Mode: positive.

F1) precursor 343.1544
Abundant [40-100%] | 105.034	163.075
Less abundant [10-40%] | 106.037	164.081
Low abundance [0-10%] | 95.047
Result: Tentatively Di(propylene glycol) dibenzoate, CC(COCC(C)OC(=O)c1ccccc1)OC(=O)c1ccccc1 (C20H22O5, [M+H]+). Likely class: Benzene and substituted derivatives. tR 69 s.
Annotated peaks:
105.034: C7H5O+
163.075: C10H11O2+
Ranked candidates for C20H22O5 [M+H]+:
Di(propylene glycol) dibenzoate, CC(COCC(C)OC(=O)c1ccccc1)OC(=O)c1ccccc1 (0.61)
2-(2-benzoyloxypropoxy)propyl benzoate, CC(COC(=O)c1ccccc1)OCC(C)OC(=O)c1ccccc1 (0.11)
3-(3-benzoyloxypropoxy)propyl benzoate, O=C(OCCCOCCCOC(=O)c1ccccc1)c1ccccc1 (0.10)
2-(1-benzoyloxypropan-2-yloxy)propyl benzoate, CC(COC(=O)c1ccccc1)OC(C)COC(=O)c1ccccc1 (0.09)
not listed (0.09)

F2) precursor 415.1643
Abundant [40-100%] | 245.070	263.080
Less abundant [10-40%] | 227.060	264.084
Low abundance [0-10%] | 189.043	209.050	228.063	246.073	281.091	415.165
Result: Best ion formula, uncertain: C19H27O10+. May be an in-source fragment. Some main peaks are unassigned, so the spectrum may be mixed. tR 211 s.

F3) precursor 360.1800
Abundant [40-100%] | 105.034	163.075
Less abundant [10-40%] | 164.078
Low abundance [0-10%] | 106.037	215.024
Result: Tentatively Di(propylene glycol) dibenzoate, CC(COCC(C)OC(=O)c1ccccc1)OC(=O)c1ccccc1 (C20H22O5, [M+NH4]+). Likely class: Benzene and substituted derivatives. tR 132 s.
Annotated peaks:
105.034: C7H5O+
163.075: C10H11O2+
Ranked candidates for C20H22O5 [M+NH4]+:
Di(propylene glycol) dibenzoate, CC(COCC(C)OC(=O)c1ccccc1)OC(=O)c1ccccc1 (0.63)
2-(2-benzoyloxypropoxy)propyl benzoate, CC(COC(=O)c1ccccc1)OCC(C)OC(=O)c1ccccc1 (0.14)
2-(1-benzoyloxypropan-2-yloxy)propyl benzoate, CC(COC(=O)c1ccccc1)OC(C)COC(=O)c1ccccc1 (0.06)
3-(3-benzoyloxypropoxy)propyl benzoate, O=C(OCCCOCCCOC(=O)c1ccccc1)c1ccccc1 (0.04)
not listed (0.13)

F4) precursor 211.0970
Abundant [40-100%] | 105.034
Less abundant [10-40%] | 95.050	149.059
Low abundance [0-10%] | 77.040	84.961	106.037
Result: Likely 2-(2-Hydroxyethoxy)ethyl benzoate, O=C(OCCOCCO)c1ccccc1 (C11H14O4, [M+H]+). Likely class: Benzene and substituted derivatives. tR 115 s.
Annotated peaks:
77.040: C6H5+ phenyl
95.050: C6H7O+
105.034: C7H5O+ benzoyl
149.059: C9H9O2+ (C2H6O2 lost)
Ranked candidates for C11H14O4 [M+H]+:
2-(2-Hydroxyethoxy)ethyl benzoate, O=C(OCCOCCO)c1ccccc1 (0.74)
not listed (0.26)

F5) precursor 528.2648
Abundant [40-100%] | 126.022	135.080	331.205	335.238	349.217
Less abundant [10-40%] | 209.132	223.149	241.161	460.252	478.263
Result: Ion C26H42NO8S+, likely [M+H]+ of C26H41NO8S; structure open. Likely class: Steroids and steroid derivatives. tR 236 s.
Annotated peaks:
126.022: C2H8NO3S+
135.080: C9H11O+
209.132: C16H17+
223.149: C17H19+
241.161: C17H21O+
331.205: C24H27O+
335.238: C24H31O+
349.217: C24H29O2+

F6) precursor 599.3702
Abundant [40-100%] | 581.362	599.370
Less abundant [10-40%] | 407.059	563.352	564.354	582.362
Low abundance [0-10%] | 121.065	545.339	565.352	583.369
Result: Precursor loses H2O to 581.362, 2 H2O to 563.352. tR 247 s.

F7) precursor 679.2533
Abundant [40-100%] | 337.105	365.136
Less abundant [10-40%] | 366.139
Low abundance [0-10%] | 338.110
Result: Best ion formula, uncertain: C38H40NaO10+. Another ion of the same compound would help confirm this. tR 201 s.

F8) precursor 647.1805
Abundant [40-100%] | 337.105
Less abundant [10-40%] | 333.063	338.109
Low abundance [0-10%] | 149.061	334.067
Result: Tentative formulas, best first: C25H36NaO18+ (100% of fragment height). tR 234 s.

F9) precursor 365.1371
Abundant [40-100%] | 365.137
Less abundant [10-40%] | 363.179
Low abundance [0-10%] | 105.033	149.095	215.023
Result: Best ion formula, uncertain: C20H22NaO5+. tR 250 s.

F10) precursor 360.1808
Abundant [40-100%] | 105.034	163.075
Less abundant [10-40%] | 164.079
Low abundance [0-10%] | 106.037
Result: Tentatively Di(propylene glycol) dibenzoate, CC(COCC(C)OC(=O)c1ccccc1)OC(=O)c1ccccc1 (C20H22O5, [M+NH4]+). Likely class: Benzene and substituted derivatives. tR 35 s.
Annotated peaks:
105.034: C7H5O+
163.075: C10H11O2+
Ranked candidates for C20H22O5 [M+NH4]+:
Di(propylene glycol) dibenzoate, CC(COCC(C)OC(=O)c1ccccc1)OC(=O)c1ccccc1 (0.63)
2-(2-benzoyloxypropoxy)propyl benzoate, CC(COC(=O)c1ccccc1)OCC(C)OC(=O)c1ccccc1 (0.14)
2-(1-benzoyloxypropan-2-yloxy)propyl benzoate, CC(COC(=O)c1ccccc1)OC(C)COC(=O)c1ccccc1 (0.06)
3-(3-benzoyloxypropoxy)propyl benzoate, O=C(OCCCOCCCOC(=O)c1ccccc1)c1ccccc1 (0.04)
not listed (0.13)

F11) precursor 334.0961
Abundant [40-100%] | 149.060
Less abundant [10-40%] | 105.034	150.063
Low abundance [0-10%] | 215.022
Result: Tentative formulas, best first: C15H17N3O4P+ (100% of fragment height). tR 185 s.

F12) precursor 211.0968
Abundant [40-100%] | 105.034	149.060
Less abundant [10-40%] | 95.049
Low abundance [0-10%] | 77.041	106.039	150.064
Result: Likely 2-(2-Hydroxyethoxy)ethyl benzoate, O=C(OCCOCCO)c1ccccc1 (C11H14O4, [M+H]+). Likely class: Benzene and substituted derivatives. tR 80 s.
Annotated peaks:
95.049: C6H7O+
105.034: C7H5O+ benzoyl
149.060: C9H9O2+ (C2H6O2 lost)
Ranked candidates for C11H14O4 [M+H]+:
2-(2-Hydroxyethoxy)ethyl benzoate, O=C(OCCOCCO)c1ccccc1 (0.75)
not listed (0.25)

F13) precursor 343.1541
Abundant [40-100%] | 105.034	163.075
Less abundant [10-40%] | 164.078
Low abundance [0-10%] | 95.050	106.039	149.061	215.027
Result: Composition C20H23O5+; not identified further. This scan alone may not settle the call. tR 132 s.

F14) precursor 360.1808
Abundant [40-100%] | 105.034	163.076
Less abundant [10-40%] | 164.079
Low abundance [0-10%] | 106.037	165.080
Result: Tentatively Di(propylene glycol) dibenzoate, CC(COCC(C)OC(=O)c1ccccc1)OC(=O)c1ccccc1 (C20H22O5, [M+NH4]+). Likely class: Benzene and substituted derivatives. tR 100 s.
Annotated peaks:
105.034: C7H5O+
163.076: C10H11O2+
Ranked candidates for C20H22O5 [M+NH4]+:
Di(propylene glycol) dibenzoate, CC(COCC(C)OC(=O)c1ccccc1)OC(=O)c1ccccc1 (0.63)
2-(2-benzoyloxypropoxy)propyl benzoate, CC(COC(=O)c1ccccc1)OCC(C)OC(=O)c1ccccc1 (0.14)
2-(1-benzoyloxypropan-2-yloxy)propyl benzoate, CC(COC(=O)c1ccccc1)OC(C)COC(=O)c1ccccc1 (0.06)
3-(3-benzoyloxypropoxy)propyl benzoate, O=C(OCCCOCCCOC(=O)c1ccccc1)c1ccccc1 (0.04)
not listed (0.13)

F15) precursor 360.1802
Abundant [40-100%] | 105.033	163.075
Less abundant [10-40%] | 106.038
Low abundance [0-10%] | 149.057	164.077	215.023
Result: Tentatively Di(propylene glycol) dibenzoate, CC(COCC(C)OC(=O)c1ccccc1)OC(=O)c1ccccc1 (C20H22O5, [M+NH4]+). Likely class: Benzene and substituted derivatives. tR 66 s.
Annotated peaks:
105.033: C7H5O+
163.075: C10H11O2+
Ranked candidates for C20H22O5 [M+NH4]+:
Di(propylene glycol) dibenzoate, CC(COCC(C)OC(=O)c1ccccc1)OC(=O)c1ccccc1 (0.63)
2-(2-benzoyloxypropoxy)propyl benzoate, CC(COC(=O)c1ccccc1)OCC(C)OC(=O)c1ccccc1 (0.14)
2-(1-benzoyloxypropan-2-yloxy)propyl benzoate, CC(COC(=O)c1ccccc1)OC(C)COC(=O)c1ccccc1 (0.06)
3-(3-benzoyloxypropoxy)propyl benzoate, O=C(OCCCOCCCOC(=O)c1ccccc1)c1ccccc1 (0.04)
not listed (0.13)

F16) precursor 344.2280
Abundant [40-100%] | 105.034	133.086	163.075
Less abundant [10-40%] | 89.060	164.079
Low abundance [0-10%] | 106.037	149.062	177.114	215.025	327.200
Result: Likely heptaethylene glycol, OCCOCCOCCOCCOCCOCCOCCO (C14H30O8, [M+NH4]+). Likely class: Organooxygen compounds. tR 156 s.
Annotated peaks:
89.060: C4H9O2+
105.034: C7H5O+
133.086: C6H13O3+
163.075: C10H11O2+
177.114: C8H17O4+
Ranked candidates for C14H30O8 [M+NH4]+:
heptaethylene glycol, OCCOCCOCCOCCOCCOCCOCCO (0.89)
not listed (0.11)

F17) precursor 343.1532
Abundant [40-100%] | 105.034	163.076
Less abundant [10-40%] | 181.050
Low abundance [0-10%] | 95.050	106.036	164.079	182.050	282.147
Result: Tentatively Di(propylene glycol) dibenzoate, CC(COCC(C)OC(=O)c1ccccc1)OC(=O)c1ccccc1 (C20H22O5, [M+H]+). Likely class: Benzene and substituted derivatives. tR 197 s.
Annotated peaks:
95.050: C6H7O+
105.034: C7H5O+
163.076: C10H11O2+
181.050: C9H9O4+
Ranked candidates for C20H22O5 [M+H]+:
Di(propylene glycol) dibenzoate, CC(COCC(C)OC(=O)c1ccccc1)OC(=O)c1ccccc1 (0.59)
2-(2-benzoyloxypropoxy)propyl benzoate, CC(COC(=O)c1ccccc1)OCC(C)OC(=O)c1ccccc1 (0.11)
3-(3-benzoyloxypropoxy)propyl benzoate, O=C(OCCCOCCCOC(=O)c1ccccc1)c1ccccc1 (0.10)
2-(1-benzoyloxypropan-2-yloxy)propyl benzoate, CC(COC(=O)c1ccccc1)OC(C)COC(=O)c1ccccc1 (0.09)
not listed (0.11)

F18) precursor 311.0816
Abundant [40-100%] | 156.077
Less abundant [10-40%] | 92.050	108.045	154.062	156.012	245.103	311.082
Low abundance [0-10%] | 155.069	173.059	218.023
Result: Likely Sulfadimethoxine, COc1cc(NS(=O)(=O)c2ccc(N)cc2)nc(OC)n1 (C12H14N4O4S, [M+H]+). Likely class: Benzene and substituted derivatives. tR 232 s.
Annotated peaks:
92.050: C6H6N+
108.045: C6H6NO+
154.062: C6H8N3O2+
156.012: C6H6NO2S+
156.077: C6H10N3O2+
218.023: C6H8N3O4S+ (C6H7N lost)
245.103: C12H13N4O2+ (H2O2S lost)
311.082: precursor
Ranked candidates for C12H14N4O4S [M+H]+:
Sulfadimethoxine, COc1cc(NS(=O)(=O)c2ccc(N)cc2)nc(OC)n1 (0.79)
sulphamoprine, COc1cc(OC)nc(NS(=O)(=O)c2ccc(N)cc2)n1 (0.09)
Sulfadoxine, COc1ncnc(NS(=O)(=O)c2ccc(N)cc2)c1OC (0.05)
not listed (0.07)

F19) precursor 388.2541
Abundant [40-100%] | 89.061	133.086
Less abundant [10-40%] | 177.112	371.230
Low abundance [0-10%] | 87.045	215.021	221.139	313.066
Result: Likely Octaethylene glycol, OCCOCCOCCOCCOCCOCCOCCOCCO (C16H34O9, [M+NH4]+). Likely class: Organooxygen compounds. tR 170 s.
Annotated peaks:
87.045: C4H7O2+
89.061: C4H9O2+
133.086: C6H13O3+
177.112: C8H17O4+
371.230: C16H35O9+ (NH3 lost)
Ranked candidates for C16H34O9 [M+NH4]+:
Octaethylene glycol, OCCOCCOCCOCCOCCOCCOCCOCCO (0.89)
not listed (0.11)

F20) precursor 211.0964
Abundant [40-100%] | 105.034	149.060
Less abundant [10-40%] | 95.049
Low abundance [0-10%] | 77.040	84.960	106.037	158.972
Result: Likely 2-(2-Hydroxyethoxy)ethyl benzoate, O=C(OCCOCCO)c1ccccc1 (C11H14O4, [M+H]+). Likely class: Benzene and substituted derivatives. tR 50 s.
Annotated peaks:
95.049: C6H7O+
105.034: C7H5O+ benzoyl
149.060: C9H9O2+ (C2H6O2 lost)
Ranked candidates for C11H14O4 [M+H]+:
2-(2-Hydroxyethoxy)ethyl benzoate, O=C(OCCOCCO)c1ccccc1 (0.74)
not listed (0.26)

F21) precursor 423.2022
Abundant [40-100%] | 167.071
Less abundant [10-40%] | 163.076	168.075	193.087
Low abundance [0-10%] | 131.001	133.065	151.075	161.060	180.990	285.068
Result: Tentatively 5,5'-Dimethoxysecoisolariciresinol, COc1cc(CC(CO)C(CO)Cc2cc(OC)c(O)c(OC)c2)cc(OC)c1O (C22H30O8, [M+H]+). Likely class: Dibenzylbutane lignans. tR 208 s.
Annotated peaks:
133.065: C9H9O+
151.075: C9H11O2+
161.060: C10H9O2+
163.076: C10H11O2+
167.071: C9H11O3+
193.087: C11H13O3+
Ranked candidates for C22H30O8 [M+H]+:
5,5'-Dimethoxysecoisolariciresinol, COc1cc(CC(CO)C(CO)Cc2cc(OC)c(O)c(OC)c2)cc(OC)c1O (0.52)
COc1cc(CC(O)C(O)CC(O)CCc2cc(OC)c(O)c(OC)c2)ccc1O (0.04)
not listed (0.44)

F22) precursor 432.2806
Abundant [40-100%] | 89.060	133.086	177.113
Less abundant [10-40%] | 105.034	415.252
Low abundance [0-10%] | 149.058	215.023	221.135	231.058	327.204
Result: Likely Nonaethylene glycol, OCCOCCOCCOCCOCCOCCOCCOCCOCCO (C18H38O10, [M+NH4]+). Likely class: Organooxygen compounds. tR 178 s.
Annotated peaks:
89.060: C4H9O2+
105.034: C7H5O+
133.086: C6H13O3+
177.113: C8H17O4+
221.135: C17H17+
327.204: C14H31O8+
Ranked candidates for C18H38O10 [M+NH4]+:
Nonaethylene glycol, OCCOCCOCCOCCOCCOCCOCCOCCOCCO (0.87)
not listed (0.13)

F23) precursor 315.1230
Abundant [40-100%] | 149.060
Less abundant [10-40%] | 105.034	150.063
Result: Tentatively Diethylene glycol dibenzoate, O=C(OCCOCCOC(=O)c1ccccc1)c1ccccc1 (C18H18O5, [M+H]+). tR 191 s.
Annotated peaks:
105.034: C7H5O+
149.060: C9H9O2+
Ranked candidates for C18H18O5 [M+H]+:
Diethylene glycol dibenzoate, O=C(OCCOCCOC(=O)c1ccccc1)c1ccccc1 (0.56)
not listed (0.44)

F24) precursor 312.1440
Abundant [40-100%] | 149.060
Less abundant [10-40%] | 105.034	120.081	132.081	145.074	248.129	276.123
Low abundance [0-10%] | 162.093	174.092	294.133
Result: Ion C15H22NO6+, likely [M+H]+ of C15H21NO6; structure open. tR 55 s.
Annotated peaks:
105.034: C7H5O+
120.081: C8H10N+
132.081: C9H10N+
149.060: C9H9O2+
174.092: C11H12NO+
248.129: C14H18NO3+ (CH2O2 + H2O lost)
276.123: C15H18NO4+ (2 H2O lost)
294.133: C15H20NO5+ (H2O lost)

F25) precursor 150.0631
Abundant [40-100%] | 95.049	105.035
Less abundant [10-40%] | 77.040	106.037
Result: Composition C9H9O2+; not identified further. What was isolated is the M+1 isotope of that ion. tR 37 s.

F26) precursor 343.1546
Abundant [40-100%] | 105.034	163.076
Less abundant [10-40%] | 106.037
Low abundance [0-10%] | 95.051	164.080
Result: Tentatively Di(propylene glycol) dibenzoate, CC(COCC(C)OC(=O)c1ccccc1)OC(=O)c1ccccc1 (C20H22O5, [M+H]+). Likely class: Benzene and substituted derivatives. tR 228 s.
Annotated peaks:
105.034: C7H5O+
163.076: C10H11O2+
Ranked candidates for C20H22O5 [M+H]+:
Di(propylene glycol) dibenzoate, CC(COCC(C)OC(=O)c1ccccc1)OC(=O)c1ccccc1 (0.60)
2-(2-benzoyloxypropoxy)propyl benzoate, CC(COC(=O)c1ccccc1)OCC(C)OC(=O)c1ccccc1 (0.11)
3-(3-benzoyloxypropoxy)propyl benzoate, O=C(OCCCOCCCOC(=O)c1ccccc1)c1ccccc1 (0.10)
2-(1-benzoyloxypropan-2-yloxy)propyl benzoate, CC(COC(=O)c1ccccc1)OC(C)COC(=O)c1ccccc1 (0.09)
not listed (0.10)

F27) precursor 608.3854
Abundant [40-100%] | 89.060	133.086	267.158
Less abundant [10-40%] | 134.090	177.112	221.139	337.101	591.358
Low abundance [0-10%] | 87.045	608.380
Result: Likely HO-PEG13-OH, OCCOCCOCCOCCOCCOCCOCCOCCOCCOCCOCCOCCOCCO (C26H54O14, [M+NH4]+). Likely class: Organooxygen compounds. tR 203 s.
Annotated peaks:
87.045: C4H7O2+
89.060: C4H9O2+
133.086: C6H13O3+
177.112: C8H17O4+
221.139: C10H21O5+
337.101: C9H21O13+
591.358: C26H55O14+ (NH3 lost)
Ranked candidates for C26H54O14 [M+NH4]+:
HO-PEG13-OH, OCCOCCOCCOCCOCCOCCOCCOCCOCCOCCOCCOCCOCCO (0.72)
not listed (0.28)

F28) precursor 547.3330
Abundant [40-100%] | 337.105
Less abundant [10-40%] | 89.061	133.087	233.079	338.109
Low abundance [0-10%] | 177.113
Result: Composition C24H51O13+; not identified further. Some main peaks are unassigned, so the spectrum may be mixed. tR 198 s.

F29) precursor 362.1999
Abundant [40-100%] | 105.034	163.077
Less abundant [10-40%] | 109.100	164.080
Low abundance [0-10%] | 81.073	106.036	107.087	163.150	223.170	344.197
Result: By mass alone: 163.150 C12H19+, 107.087 C8H11+. tR 240 s.

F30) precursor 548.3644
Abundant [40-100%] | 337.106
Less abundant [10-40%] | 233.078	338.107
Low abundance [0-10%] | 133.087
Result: Composition C24H54NO12+; not identified further. This scan alone may not settle the call. Some main peaks are unassigned, so the spectrum may be mixed. tR 194 s.

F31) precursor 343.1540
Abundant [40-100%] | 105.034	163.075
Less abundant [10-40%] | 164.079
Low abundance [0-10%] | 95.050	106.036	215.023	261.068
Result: Tentatively Di(propylene glycol) dibenzoate, CC(COCC(C)OC(=O)c1ccccc1)OC(=O)c1ccccc1 (C20H22O5, [M+H]+). Likely class: Benzene and substituted derivatives. tR 163 s.
Annotated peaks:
95.050: C6H7O+
105.034: C7H5O+
163.075: C10H11O2+
Ranked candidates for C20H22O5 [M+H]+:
Di(propylene glycol) dibenzoate, CC(COCC(C)OC(=O)c1ccccc1)OC(=O)c1ccccc1 (0.61)
2-(2-benzoyloxypropoxy)propyl benzoate, CC(COC(=O)c1ccccc1)OCC(C)OC(=O)c1ccccc1 (0.11)
3-(3-benzoyloxypropoxy)propyl benzoate, O=C(OCCCOCCCOC(=O)c1ccccc1)c1ccccc1 (0.10)
2-(1-benzoyloxypropan-2-yloxy)propyl benzoate, CC(COC(=O)c1ccccc1)OC(C)COC(=O)c1ccccc1 (0.09)
not listed (0.09)

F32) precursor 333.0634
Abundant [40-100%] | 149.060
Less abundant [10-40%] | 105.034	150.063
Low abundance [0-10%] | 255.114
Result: Likely Sulfadimethoxine, COc1cc(NS(=O)(=O)c2ccc(N)cc2)nc(OC)n1 (C12H14N4O4S, [M+Na]+). Likely class: Benzene and substituted derivatives. Another ion of the same compound would help confirm this. tR 234 s.
Annotated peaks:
105.034: C7H5O+
149.060: C9H9O2+

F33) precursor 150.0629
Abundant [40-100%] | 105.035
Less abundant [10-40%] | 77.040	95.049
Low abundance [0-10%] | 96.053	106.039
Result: Best ion formula, uncertain: C9H9O2+. What was isolated is the M+1 isotope of that ion. tR 99 s.

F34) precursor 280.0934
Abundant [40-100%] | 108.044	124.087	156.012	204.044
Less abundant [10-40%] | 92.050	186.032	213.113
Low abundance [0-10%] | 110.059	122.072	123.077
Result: By mass alone: 92.050 C6H6N+. Tentative formulas, best first: C8H20NNaO6P+ (71% of fragment height). tR 158 s.

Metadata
Sample origin: Homo sapiens
Mass spectrometer: maXis
Study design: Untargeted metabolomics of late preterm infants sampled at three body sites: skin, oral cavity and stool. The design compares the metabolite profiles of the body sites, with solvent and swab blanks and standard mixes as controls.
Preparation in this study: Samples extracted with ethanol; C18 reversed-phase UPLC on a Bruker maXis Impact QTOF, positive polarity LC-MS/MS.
Method: C18 RP-UPLC maXis Impact positive mode
Clinical group: healthy late preterm infant
Material: feces
